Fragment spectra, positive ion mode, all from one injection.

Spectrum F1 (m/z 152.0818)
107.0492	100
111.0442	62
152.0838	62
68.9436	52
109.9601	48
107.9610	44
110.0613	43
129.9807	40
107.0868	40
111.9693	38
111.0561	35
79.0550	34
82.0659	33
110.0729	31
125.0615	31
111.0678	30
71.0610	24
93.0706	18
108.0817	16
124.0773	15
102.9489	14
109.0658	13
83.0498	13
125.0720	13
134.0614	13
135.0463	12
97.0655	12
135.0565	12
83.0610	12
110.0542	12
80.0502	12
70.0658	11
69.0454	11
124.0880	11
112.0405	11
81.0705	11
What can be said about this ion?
Precursor loses NH3 to 135.0565, HCN to 125.0720, CO to 124.0880. Fragments with one fitting formula: 125.0720 C6H9N2O+, 111.0561 C5H7N2O+, 109.0658 C7H9O+, 108.0817 C7H10N+, 97.0655 C6H9O+, 83.0610 C4H7N2+, 83.0498 C5H7O+, 82.0659 C5H8N+, 81.0705 C6H9+, 80.0502 C5H6N+, 79.0550 C6H7+, 71.0610 C3H7N2+, 70.0658 C4H8N+, 69.0454 C3H5N2+. Elutes at 0.2 min.

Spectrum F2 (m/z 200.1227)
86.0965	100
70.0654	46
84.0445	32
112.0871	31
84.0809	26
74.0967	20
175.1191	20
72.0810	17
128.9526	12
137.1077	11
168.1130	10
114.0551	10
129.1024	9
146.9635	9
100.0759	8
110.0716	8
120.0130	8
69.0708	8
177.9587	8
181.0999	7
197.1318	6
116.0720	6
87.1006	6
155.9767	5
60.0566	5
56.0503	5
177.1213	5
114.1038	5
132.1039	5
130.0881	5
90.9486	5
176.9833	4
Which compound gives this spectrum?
Fragments with one fitting formula: 137.1077 C8H13N2+, 86.0965 C5H12N+, 84.0809 C5H10N+, 74.0967 C4H12N+, 72.0810 C4H10N+, 70.0654 C4H8N+, 69.0708 C5H9+, 56.0503 C3H6N+. Possible markers: 86.0965 (leucine or isoleucine immonium), 84.0809 (lysine or pipecolate immonium), 70.0654 (proline immonium). Elutes at 0.8 min.

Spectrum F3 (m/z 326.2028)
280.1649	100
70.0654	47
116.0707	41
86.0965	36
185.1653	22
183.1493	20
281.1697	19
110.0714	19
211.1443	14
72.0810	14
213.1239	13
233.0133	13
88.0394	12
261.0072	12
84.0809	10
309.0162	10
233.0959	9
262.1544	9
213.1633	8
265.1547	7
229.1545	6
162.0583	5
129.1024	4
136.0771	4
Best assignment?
Fragments with one fitting formula: 116.0707 C5H10NO2+, 88.0394 C3H6NO2+, 86.0965 C5H12N+, 84.0809 C5H10N+, 72.0810 C4H10N+, 70.0654 C4H8N+. Possible markers: 86.0965 (leucine or isoleucine immonium), 70.0654 (proline immonium). Elutes at 1.7 min.

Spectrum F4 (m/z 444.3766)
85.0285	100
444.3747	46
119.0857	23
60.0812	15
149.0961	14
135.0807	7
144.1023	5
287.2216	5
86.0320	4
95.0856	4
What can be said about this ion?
Fragments with one fitting formula: 119.0857 C9H11+, 85.0285 C4H5O2+, 60.0812 C3H10N+. Possible markers: 85.0285 (the acylcarnitine marker). Elutes at 4.9 min.

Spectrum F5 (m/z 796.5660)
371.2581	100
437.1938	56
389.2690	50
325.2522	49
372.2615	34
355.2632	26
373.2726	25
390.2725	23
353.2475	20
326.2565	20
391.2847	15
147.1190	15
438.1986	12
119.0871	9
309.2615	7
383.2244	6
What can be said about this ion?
Tentative composition C48H78NO8+. Elutes at 4.9 min.
Peak assignments: 325.2522 C23H33O+; 353.2475 C24H33O2+; 355.2632 C24H35O2+; 371.2581 C24H35O3+; 373.2726 C24H37O3+; 389.2690 C24H37O4+; 391.2847 C24H39O4+; 437.1938 C26H29O6+
Ranked candidates for C48H74O8 [M+NH4]+: CC(CCC(=O)O)C1CCC2C3CCC4CC(OC(=O)CCC(C)C5CCC6C7C(O)CC8CC(O)CCC8(C)C7CC(=O)C56C)CCC4(C)C3CC(=O)C12C (in silico) 13%; none of these 87%

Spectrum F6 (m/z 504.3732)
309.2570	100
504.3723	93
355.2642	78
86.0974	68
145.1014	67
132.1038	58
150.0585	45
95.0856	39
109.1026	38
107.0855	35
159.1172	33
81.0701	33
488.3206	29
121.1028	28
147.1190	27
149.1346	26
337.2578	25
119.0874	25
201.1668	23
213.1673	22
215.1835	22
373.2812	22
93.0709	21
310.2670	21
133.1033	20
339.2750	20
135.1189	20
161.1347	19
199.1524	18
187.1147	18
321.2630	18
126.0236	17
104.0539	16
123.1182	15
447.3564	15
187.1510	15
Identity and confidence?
Fragments with one fitting formula: 159.1172 C12H15+, 145.1014 C11H13+, 107.0855 C8H11+, 95.0856 C7H11+, 93.0709 C7H9+, 86.0974 C5H12N+, 81.0701 C6H9+. Elutes at 5.0 min.

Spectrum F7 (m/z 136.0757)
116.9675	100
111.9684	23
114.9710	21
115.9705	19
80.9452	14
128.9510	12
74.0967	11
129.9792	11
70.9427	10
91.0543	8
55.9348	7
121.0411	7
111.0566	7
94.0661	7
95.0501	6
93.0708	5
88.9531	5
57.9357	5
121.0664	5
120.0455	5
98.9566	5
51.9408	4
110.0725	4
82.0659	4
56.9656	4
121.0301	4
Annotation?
Tentative composition C8H10NO+. Much of the strong signal is not assigned to this ion. Elutes at 9.0 min.

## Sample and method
Organism: Mus musculus
MS platform: Q-Exactive
Preparation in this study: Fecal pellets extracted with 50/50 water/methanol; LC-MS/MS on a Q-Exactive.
Sample: material: feces; cage: 3; extract: 50/50 water/methanol; time: collection 17; genotype: LDLR knockout; medium: high-fat diet; setting: On counter; dose: 8 weeks; latitude and longitude as deposited: 32.84 N, 117.26 W; treatment: room air control
Data set: Mouse Fecal Metabolites
MassIVE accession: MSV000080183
